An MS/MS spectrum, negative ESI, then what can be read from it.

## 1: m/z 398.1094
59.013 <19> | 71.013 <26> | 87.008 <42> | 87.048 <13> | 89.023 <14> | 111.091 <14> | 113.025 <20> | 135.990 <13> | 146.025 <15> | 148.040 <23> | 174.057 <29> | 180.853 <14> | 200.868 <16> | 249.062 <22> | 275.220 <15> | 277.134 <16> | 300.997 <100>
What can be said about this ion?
Unknown. tR 4.9 min. CE 40.

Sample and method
Source: Triticum aestivum
Acquired on: Thermo Q Exactive HF-X Orbitrap
Preparation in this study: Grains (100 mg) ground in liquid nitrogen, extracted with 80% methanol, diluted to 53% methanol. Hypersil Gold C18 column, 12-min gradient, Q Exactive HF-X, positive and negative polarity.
Strain: Zhengmai 7698
Method: negative polarity, C18
Extract: 80% methanol
Material: grain
Sample: sample source: wheat grains
Data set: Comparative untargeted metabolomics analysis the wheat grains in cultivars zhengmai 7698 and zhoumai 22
